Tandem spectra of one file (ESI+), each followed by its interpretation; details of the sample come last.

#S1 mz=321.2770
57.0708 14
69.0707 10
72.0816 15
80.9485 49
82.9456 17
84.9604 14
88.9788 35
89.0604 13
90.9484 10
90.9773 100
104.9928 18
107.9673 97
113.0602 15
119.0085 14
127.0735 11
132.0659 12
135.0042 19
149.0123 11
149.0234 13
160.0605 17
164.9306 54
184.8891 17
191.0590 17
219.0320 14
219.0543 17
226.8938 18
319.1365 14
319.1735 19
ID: By mass alone: 113.0602 C6H9O2+, 89.0604 C4H9O2+, 72.0816 C4H10N+, 69.0707 C5H9+, 57.0708 C4H9+. Formula: undetermined. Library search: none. Retention time: 130 s.

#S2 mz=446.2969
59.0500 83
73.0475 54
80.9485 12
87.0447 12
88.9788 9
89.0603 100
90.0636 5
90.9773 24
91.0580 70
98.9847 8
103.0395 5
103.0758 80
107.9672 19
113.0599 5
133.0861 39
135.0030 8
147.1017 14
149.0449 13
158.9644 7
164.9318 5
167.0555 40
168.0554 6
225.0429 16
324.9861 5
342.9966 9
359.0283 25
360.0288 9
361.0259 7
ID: By mass alone: 103.0758 C5H11O2+, 89.0603 C4H9O2+, 87.0447 C4H7O2+, 59.0500 C3H7O+. Possible markers: 89.0603 (polyethylene glycol unit). Formula: undetermined. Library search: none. Retention time: 130 s.

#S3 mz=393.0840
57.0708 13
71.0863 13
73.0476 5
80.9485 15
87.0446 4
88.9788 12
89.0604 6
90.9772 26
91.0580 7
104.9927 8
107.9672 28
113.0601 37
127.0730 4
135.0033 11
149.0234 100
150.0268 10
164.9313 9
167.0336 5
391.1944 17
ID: By mass alone: 113.0601 C6H9O2+, 89.0604 C4H9O2+, 71.0863 C5H11+, 57.0708 C4H9+. Formula: undetermined. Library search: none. Retention time: 130 s.

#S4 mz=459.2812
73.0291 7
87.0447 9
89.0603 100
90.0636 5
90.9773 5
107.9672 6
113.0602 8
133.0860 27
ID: By mass alone: 113.0602 C6H9O2+, 89.0603 C4H9O2+, 87.0447 C4H7O2+, 73.0291 C3H5O2+. Possible markers: 89.0603 (polyethylene glycol unit). Formula: undetermined. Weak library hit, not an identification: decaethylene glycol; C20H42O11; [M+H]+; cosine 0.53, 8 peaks. Retention time: 131 s.

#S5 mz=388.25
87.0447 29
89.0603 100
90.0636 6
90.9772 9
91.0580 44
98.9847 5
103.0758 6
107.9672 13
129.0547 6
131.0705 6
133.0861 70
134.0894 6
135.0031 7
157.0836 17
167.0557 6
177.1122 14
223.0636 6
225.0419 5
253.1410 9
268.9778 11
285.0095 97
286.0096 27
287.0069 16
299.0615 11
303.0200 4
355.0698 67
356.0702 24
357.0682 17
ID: Likely magnesium adduct ion: MgC14H37N4O5Na+. Retention time: 131 s.

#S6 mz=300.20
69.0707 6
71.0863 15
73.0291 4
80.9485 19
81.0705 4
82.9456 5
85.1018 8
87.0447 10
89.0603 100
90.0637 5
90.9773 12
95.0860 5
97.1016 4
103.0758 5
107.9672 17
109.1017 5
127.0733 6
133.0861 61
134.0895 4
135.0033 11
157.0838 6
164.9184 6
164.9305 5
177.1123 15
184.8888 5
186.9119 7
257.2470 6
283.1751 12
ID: By mass alone: 109.1017 C8H13+, 89.0603 C4H9O2+, 87.0447 C4H7O2+, 85.1018 C6H13+, 71.0863 C5H11+, 69.0707 C5H9+. Possible markers: 89.0603 (polyethylene glycol unit). Formula: undetermined. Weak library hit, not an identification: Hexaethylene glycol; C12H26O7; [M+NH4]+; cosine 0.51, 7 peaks. Retention time: 131 s.

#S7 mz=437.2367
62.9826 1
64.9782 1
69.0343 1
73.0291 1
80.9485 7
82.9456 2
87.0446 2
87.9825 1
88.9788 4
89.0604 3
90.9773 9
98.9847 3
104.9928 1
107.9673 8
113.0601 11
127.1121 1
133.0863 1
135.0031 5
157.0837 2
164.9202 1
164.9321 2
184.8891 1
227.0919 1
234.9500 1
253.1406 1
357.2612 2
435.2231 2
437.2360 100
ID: By mass alone: 127.1121 C8H15O+, 113.0601 C6H9O2+, 89.0604 C4H9O2+, 87.0446 C4H7O2+, 73.0291 C3H5O2+, 69.0343 C4H5O+. Possible markers: 89.0604 (polyethylene glycol unit). Formula: undetermined. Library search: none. Retention time: 131 s.

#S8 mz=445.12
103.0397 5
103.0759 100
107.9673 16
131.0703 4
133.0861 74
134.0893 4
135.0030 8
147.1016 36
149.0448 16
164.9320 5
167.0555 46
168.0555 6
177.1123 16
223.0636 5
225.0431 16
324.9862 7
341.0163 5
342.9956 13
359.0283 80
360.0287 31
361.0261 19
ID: Reads as metal adduct ion. Retention time: 132 s.

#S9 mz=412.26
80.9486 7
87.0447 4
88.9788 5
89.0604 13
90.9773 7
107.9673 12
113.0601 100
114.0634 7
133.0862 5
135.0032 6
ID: By mass alone: 113.0601 C6H9O2+, 89.0604 C4H9O2+. Formula: undetermined. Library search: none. Retention time: 132 s.

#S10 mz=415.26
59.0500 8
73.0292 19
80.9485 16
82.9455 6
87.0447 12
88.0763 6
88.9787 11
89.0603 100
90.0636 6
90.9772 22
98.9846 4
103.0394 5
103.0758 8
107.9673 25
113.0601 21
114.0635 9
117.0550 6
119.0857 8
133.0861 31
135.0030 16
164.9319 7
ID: By mass alone: 119.0857 C9H11+, 117.0550 C5H9O3+, 113.0601 C6H9O2+, 103.0758 C5H11O2+, 103.0394 C4H7O3+, 89.0603 C4H9O2+, 88.0763 C4H10NO+, 87.0447 C4H7O2+, 73.0292 C3H5O2+, 59.0500 C3H7O+. Possible markers: 89.0603 (polyethylene glycol unit). Formula: undetermined. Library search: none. Retention time: 132 s.

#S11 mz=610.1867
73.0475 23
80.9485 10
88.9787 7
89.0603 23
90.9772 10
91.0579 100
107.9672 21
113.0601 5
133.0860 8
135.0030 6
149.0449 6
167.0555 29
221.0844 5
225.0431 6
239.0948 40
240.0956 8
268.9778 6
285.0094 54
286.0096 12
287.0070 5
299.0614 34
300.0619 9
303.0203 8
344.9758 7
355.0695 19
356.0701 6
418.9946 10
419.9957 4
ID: Reads as siloxane background ion. Retention time: 133 s.

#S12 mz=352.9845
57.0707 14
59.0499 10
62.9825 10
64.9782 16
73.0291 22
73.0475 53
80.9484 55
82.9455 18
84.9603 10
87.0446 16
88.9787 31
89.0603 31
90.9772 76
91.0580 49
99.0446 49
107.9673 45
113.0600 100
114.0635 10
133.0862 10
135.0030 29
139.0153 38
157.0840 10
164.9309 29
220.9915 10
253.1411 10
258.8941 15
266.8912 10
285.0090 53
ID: By mass alone: 113.0600 C6H9O2+, 99.0446 C5H7O2+, 89.0603 C4H9O2+, 87.0446 C4H7O2+, 73.0291 C3H5O2+, 59.0499 C3H7O+, 57.0707 C4H9+. Possible markers: 89.0603 (polyethylene glycol unit). Formula: undetermined. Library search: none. Retention time: 134 s.

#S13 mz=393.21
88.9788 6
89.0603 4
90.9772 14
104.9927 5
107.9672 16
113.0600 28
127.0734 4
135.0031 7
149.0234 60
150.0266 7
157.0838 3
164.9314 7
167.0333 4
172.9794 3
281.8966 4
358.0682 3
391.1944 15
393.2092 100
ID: By mass alone: 113.0600 C6H9O2+, 89.0603 C4H9O2+. Formula: undetermined. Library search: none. Retention time: 135 s.

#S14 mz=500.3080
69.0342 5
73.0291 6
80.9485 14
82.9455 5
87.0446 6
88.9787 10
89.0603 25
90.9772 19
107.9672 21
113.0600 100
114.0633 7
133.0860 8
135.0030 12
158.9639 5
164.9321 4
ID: By mass alone: 113.0600 C6H9O2+, 89.0603 C4H9O2+, 87.0446 C4H7O2+, 73.0291 C3H5O2+. Possible markers: 89.0603 (polyethylene glycol unit). Formula: undetermined. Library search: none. Retention time: 135 s.

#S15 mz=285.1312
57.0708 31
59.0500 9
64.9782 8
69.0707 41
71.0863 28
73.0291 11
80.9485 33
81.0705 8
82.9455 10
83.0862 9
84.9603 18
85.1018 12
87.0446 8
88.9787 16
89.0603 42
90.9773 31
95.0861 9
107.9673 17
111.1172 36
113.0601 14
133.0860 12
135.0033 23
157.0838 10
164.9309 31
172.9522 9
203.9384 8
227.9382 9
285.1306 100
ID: By mass alone: 113.0601 C6H9O2+, 111.1172 C8H15+, 95.0861 C7H11+, 89.0603 C4H9O2+, 87.0446 C4H7O2+, 85.1018 C6H13+, 83.0862 C6H11+, 81.0705 C6H9+, 73.0291 C3H5O2+, 71.0863 C5H11+, 69.0707 C5H9+, 59.0500 C3H7O+, 57.0708 C4H9+. Possible markers: 89.0603 (polyethylene glycol unit). Formula: undetermined. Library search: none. Retention time: 136 s.

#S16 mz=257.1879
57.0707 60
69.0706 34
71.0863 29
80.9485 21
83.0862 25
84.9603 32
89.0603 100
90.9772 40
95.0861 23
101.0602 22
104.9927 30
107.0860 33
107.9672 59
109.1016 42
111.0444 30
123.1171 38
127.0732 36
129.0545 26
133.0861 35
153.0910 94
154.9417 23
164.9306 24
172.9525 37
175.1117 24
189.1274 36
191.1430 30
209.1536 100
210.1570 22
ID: By mass alone: 123.1171 C9H15+, 111.0444 C6H7O2+, 109.1016 C8H13+, 107.0860 C8H11+, 101.0602 C5H9O2+, 95.0861 C7H11+, 89.0603 C4H9O2+, 83.0862 C6H11+, 71.0863 C5H11+, 69.0706 C5H9+, 57.0707 C4H9+. Possible markers: 89.0603 (polyethylene glycol unit). Formula: undetermined. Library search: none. Retention time: 136 s.

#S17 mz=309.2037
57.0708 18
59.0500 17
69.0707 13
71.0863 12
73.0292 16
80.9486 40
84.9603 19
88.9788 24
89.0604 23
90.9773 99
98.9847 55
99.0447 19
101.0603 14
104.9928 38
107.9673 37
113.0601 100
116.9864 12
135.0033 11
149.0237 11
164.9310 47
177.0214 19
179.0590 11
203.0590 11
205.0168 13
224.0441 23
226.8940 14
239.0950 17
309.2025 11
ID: By mass alone: 113.0601 C6H9O2+, 101.0603 C5H9O2+, 99.0447 C5H7O2+, 89.0604 C4H9O2+, 73.0292 C3H5O2+, 71.0863 C5H11+, 69.0707 C5H9+, 59.0500 C3H7O+, 57.0708 C4H9+. Possible markers: 89.0604 (polyethylene glycol unit). Formula: undetermined. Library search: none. Retention time: 136 s.

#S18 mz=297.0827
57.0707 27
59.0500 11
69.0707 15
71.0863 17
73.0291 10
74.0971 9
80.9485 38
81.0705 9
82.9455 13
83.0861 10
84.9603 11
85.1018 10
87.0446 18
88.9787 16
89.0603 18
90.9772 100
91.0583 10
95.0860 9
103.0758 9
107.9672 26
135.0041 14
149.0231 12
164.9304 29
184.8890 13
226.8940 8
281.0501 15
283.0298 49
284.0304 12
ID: By mass alone: 103.0758 C5H11O2+, 95.0860 C7H11+, 89.0603 C4H9O2+, 87.0446 C4H7O2+, 85.1018 C6H13+, 83.0861 C6H11+, 81.0705 C6H9+, 74.0971 C4H12N+, 73.0291 C3H5O2+, 71.0863 C5H11+, 69.0707 C5H9+, 59.0500 C3H7O+, 57.0707 C4H9+. Possible markers: 89.0603 (polyethylene glycol unit). Formula: undetermined. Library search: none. Retention time: 136 s.

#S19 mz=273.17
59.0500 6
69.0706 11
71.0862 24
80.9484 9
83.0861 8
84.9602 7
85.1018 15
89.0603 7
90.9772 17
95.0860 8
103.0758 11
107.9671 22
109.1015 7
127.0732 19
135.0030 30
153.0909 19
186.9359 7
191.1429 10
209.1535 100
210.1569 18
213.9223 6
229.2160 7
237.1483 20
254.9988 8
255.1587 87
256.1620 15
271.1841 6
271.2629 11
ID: By mass alone: 109.1015 C8H13+, 103.0758 C5H11O2+, 95.0860 C7H11+, 89.0603 C4H9O2+, 85.1018 C6H13+, 83.0861 C6H11+, 71.0862 C5H11+, 69.0706 C5H9+, 59.0500 C3H7O+. Formula: undetermined. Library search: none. Retention time: 137 s.

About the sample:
Organism: Theonella swinhoei
Instrument: Q Exactive
Preparation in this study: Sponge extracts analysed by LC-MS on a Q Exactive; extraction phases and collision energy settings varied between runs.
Data set: Theonella swinhoei (white chemotype)
